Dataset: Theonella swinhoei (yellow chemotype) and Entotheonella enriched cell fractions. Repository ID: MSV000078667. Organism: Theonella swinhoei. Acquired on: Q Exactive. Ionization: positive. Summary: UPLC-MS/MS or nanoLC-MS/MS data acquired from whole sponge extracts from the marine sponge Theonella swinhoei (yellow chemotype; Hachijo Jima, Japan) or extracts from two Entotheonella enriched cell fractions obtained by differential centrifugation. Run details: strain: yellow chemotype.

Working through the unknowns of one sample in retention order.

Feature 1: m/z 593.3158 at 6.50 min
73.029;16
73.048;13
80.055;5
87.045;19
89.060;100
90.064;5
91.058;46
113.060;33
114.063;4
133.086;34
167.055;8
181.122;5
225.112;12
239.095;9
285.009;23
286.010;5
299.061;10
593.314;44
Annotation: [M+Na]+ of C26H50O13; best candidate, uncertain: C=C(C)C(=O)OCCOCCOCCOCCOCCOCCOCCOCCOCCOCCOCCO. Another ion of the same compound would help confirm this.
Annotated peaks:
73.029 = C3H5O2+
87.045 = C4H7O2+
89.060 = C4H9O2+
113.060 = C6H9O2+
167.055 = C5H11O6+
239.095 = C12H15O5+
593.314 = C26H50NaO13+ precursor

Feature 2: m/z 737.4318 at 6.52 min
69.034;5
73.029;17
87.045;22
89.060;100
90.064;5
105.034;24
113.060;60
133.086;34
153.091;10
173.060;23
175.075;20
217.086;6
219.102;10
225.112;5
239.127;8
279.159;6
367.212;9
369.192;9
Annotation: Ranked ion formulas (unconfirmed): C36H65O15+ (score 0.13, explains 97%). By mass alone: 89.060 C4H9O2+, 87.045 C4H7O2+, 73.029 C3H5O2+.

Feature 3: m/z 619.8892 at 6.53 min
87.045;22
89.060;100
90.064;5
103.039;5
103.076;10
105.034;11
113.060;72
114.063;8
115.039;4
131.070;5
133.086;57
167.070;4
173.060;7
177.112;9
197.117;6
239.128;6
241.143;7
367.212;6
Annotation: By mass alone: 89.060 C4H9O2+, 87.045 C4H7O2+.

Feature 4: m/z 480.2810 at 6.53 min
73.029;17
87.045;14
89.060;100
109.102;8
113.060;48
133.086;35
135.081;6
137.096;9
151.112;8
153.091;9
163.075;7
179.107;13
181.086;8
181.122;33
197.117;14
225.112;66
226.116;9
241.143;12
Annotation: Ion formula probably C22H42NO10+.
Annotated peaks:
73.029 = C3H5O2+
87.045 = C4H7O2+
89.060 = C4H9O2+
109.102 = C8H13+
113.060 = C6H9O2+
135.081 = C9H11O+
137.096 = C9H13O+
151.112 = C10H15O+
153.091 = C9H13O2+
163.075 = C10H11O2+
179.107 = C11H15O2+
181.086 = C10H13O3+
181.122 = C11H17O2+
197.117 = C11H17O3+
225.112 = C12H17O4+
241.143 = C13H21O4+

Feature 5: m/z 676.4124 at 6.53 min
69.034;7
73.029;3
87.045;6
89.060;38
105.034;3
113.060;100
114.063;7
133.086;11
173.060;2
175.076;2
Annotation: C30H62NO15+; most likely C30H58O15 as [M+NH4]+. No structure assigned.
Candidates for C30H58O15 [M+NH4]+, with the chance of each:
C=C(C)C(=O)OCCOCCOCCOCCOCCOCCOCCOCCOCCOCCOCCOCCOCCO: 0.60
none of these: 0.40
Annotated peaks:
69.034 = C4H5O+
87.045 = C4H7O2+
89.060 = C4H9O2+
113.060 = C6H9O2+

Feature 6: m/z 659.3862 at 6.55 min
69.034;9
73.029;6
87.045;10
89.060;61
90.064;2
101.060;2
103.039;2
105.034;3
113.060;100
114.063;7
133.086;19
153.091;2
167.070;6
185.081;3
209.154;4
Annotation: Ion formula probably C30H59O15+. Another ion of the same compound would help confirm this.
Annotated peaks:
69.034 = C4H5O+
73.029 = C3H5O2+
87.045 = C4H7O2+
89.060 = C4H9O2+
113.060 = C6H9O2+
167.070 = C9H11O3+
209.154 = C13H21O2+

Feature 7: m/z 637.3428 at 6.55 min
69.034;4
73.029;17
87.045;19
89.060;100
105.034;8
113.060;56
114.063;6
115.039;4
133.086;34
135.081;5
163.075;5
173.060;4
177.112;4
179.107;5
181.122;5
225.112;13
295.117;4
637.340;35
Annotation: Ranked ion formulas (unconfirmed): C30H53O14+ (score 0.19, explains 93%). By mass alone: 89.060 C4H9O2+, 87.045 C4H7O2+, 73.029 C3H5O2+.

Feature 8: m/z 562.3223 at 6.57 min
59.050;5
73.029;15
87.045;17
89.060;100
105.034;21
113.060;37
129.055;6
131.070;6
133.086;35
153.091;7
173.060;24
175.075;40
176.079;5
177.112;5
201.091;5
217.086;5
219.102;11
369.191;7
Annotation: Ranked ion formulas (unconfirmed): C27H48NO11+ (score 0.19, explains 94%). By mass alone: 89.060 C4H9O2+, 87.045 C4H7O2+, 73.029 C3H5O2+.

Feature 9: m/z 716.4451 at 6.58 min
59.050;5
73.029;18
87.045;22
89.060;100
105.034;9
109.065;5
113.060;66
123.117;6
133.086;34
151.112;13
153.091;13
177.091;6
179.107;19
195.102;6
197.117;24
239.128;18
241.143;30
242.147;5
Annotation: By mass alone: 89.060 C4H9O2+, 87.045 C4H7O2+, 73.029 C3H5O2+, 59.050 C3H7O+.

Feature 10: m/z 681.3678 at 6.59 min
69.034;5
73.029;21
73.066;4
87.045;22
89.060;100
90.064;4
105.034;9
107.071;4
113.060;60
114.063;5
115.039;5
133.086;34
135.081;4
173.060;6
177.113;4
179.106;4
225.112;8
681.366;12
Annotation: [M+Na]+ of C30H58O15; best candidate, uncertain: C=C(C)C(=O)OCCOCCOCCOCCOCCOCCOCCOCCOCCOCCOCCOCCOCCO. Another ion of the same compound would help confirm this.
Annotated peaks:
69.034 = C4H5O+
73.029 = C3H5O2+
87.045 = C4H7O2+
89.060 = C4H9O2+
105.034 = C7H5O+
113.060 = C6H9O2+
115.039 = C5H7O3+
681.366 = C30H58NaO15+ precursor

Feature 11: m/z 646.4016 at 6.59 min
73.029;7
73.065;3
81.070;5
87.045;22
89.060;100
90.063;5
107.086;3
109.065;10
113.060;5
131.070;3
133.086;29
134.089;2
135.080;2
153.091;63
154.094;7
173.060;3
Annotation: By mass alone: 89.060 C4H9O2+, 87.045 C4H7O2+, 81.070 C6H9+, 73.029 C3H5O2+.

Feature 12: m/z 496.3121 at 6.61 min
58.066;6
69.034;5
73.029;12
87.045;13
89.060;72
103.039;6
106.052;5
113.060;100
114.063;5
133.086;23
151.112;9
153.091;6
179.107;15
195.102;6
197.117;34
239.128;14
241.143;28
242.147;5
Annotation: Ranked ion formulas (unconfirmed): C23H46NO10+ (score 0.47, explains 89%). By mass alone: 89.060 C4H9O2+, 87.045 C4H7O2+, 73.029 C3H5O2+, 58.066 C3H8N+.

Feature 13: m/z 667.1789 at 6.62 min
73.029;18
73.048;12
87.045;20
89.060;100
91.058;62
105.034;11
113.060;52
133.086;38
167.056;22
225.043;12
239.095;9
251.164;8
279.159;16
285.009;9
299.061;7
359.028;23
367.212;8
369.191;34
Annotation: By mass alone: 89.060 C4H9O2+, 87.045 C4H7O2+, 73.029 C3H5O2+.

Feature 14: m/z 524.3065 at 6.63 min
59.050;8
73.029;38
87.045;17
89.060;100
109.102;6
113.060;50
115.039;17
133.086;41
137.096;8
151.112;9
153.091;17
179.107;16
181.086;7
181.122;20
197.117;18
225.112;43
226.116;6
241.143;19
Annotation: Ranked ion formulas (unconfirmed): C24H46NO11+ (score 0.30, explains 97%). By mass alone: 89.060 C4H9O2+, 87.045 C4H7O2+, 73.029 C3H5O2+, 59.050 C3H7O+.

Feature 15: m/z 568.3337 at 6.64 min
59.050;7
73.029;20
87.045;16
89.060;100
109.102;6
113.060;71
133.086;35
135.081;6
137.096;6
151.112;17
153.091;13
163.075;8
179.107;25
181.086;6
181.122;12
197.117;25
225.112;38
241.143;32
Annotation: Ranked ion formulas (unconfirmed): C26H50NO12+ (score 0.21, explains 97%). By mass alone: 89.060 C4H9O2+, 87.045 C4H7O2+, 73.029 C3H5O2+, 59.050 C3H7O+.

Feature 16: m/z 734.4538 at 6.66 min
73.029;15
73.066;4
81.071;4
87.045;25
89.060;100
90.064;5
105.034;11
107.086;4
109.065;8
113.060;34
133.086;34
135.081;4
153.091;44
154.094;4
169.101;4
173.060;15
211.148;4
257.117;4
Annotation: By mass alone: 89.060 C4H9O2+, 87.045 C4H7O2+, 73.029 C3H5O2+.

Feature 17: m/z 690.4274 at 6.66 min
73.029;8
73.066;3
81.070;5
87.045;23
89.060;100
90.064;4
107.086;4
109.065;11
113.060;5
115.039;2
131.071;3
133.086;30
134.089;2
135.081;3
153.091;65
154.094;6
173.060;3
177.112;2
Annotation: By mass alone: 89.060 C4H9O2+, 87.045 C4H7O2+, 73.029 C3H5O2+.

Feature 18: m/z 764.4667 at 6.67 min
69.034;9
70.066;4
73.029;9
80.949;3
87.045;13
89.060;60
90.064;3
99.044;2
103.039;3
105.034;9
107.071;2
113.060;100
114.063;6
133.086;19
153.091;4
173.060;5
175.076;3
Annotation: Tentatively C=C(C)C(=O)OCCOCCOCCOCCOCCOCCOCCOCCOCCOCCOCCOCCOCCOCCOCCO or a related isomer (C34H66O17, [M+NH4]+).
Candidates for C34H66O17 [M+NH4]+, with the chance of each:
C=C(C)C(=O)OCCOCCOCCOCCOCCOCCOCCOCCOCCOCCOCCOCCOCCOCCOCCO: 0.47
none of these: 0.53
Annotated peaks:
69.034 = C4H5O+
73.029 = C3H5O2+
87.045 = C4H7O2+
89.060 = C4H9O2+
105.034 = C7H5O+
113.060 = C6H9O2+
153.091 = C9H13O2+

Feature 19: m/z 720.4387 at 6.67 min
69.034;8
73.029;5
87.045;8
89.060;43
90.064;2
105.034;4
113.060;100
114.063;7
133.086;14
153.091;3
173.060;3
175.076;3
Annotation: [M+NH4]+ of C32H62O16; best candidate, uncertain: C=C(C)C(=O)OCCOCCOCCOCCOCCOCCOCCOCCOCCOCCOCCOCCOCCOCCO.
Candidates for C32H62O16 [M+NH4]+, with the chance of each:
C=C(C)C(=O)OCCOCCOCCOCCOCCOCCOCCOCCOCCOCCOCCOCCOCCOCCO: 0.52
none of these: 0.48
Annotated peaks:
69.034 = C4H5O+
73.029 = C3H5O2+
87.045 = C4H7O2+
89.060 = C4H9O2+
113.060 = C6H9O2+

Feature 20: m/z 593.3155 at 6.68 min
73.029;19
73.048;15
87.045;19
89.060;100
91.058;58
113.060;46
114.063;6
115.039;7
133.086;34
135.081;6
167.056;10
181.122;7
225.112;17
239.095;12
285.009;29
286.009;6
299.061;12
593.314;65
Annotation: Ion formula probably C26H50NaO13+. Another ion of the same compound would help confirm this.
Annotated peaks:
73.029 = C3H5O2+
87.045 = C4H7O2+
89.060 = C4H9O2+
113.060 = C6H9O2+
115.039 = C5H7O3+
135.081 = C9H11O+
167.056 = C5H11O6+
239.095 = C12H15O5+
593.314 = C26H50NaO13+ precursor

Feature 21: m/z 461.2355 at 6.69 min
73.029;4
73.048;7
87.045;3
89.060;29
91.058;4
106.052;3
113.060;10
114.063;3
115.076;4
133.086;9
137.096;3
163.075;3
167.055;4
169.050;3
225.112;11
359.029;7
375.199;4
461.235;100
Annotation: By mass alone: 89.060 C4H9O2+, 87.045 C4H7O2+, 73.029 C3H5O2+.

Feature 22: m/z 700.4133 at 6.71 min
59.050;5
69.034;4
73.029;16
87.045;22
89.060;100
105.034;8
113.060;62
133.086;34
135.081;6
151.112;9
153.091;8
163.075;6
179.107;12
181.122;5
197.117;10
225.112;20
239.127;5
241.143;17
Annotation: Ion formula probably C32H62NO15+.
Annotated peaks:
59.050 = C3H7O+
69.034 = C4H5O+
73.029 = C3H5O2+
87.045 = C4H7O2+
89.060 = C4H9O2+
105.034 = C7H5O+
113.060 = C6H9O2+
135.081 = C9H11O+
151.112 = C10H15O+
153.091 = C9H13O2+
163.075 = C10H11O2+
179.107 = C11H15O2+
181.122 = C11H17O2+
197.117 = C11H17O3+
225.112 = C12H17O4+
239.127 = C13H19O4+
241.143 = C13H21O4+

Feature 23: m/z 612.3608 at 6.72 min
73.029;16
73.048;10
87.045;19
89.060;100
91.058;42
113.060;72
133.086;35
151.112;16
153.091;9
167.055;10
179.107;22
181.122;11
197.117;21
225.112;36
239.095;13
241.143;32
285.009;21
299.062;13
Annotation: By mass alone: 89.060 C4H9O2+, 87.045 C4H7O2+, 73.029 C3H5O2+.

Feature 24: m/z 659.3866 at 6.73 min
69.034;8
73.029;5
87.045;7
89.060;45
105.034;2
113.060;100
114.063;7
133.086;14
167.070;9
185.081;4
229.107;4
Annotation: Ion formula probably C30H59O15+. Another ion of the same compound would help confirm this.
Annotated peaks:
69.034 = C4H5O+
73.029 = C3H5O2+
87.045 = C4H7O2+
89.060 = C4H9O2+
113.060 = C6H9O2+
167.070 = C9H11O3+
229.107 = C11H17O5+

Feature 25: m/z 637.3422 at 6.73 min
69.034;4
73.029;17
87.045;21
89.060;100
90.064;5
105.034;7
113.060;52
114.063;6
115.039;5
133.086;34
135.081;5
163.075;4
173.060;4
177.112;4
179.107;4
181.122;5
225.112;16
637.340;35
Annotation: Ranked ion formulas (unconfirmed): C30H53O14+ (score 0.18, explains 93%). By mass alone: 89.060 C4H9O2+, 87.045 C4H7O2+, 73.029 C3H5O2+.
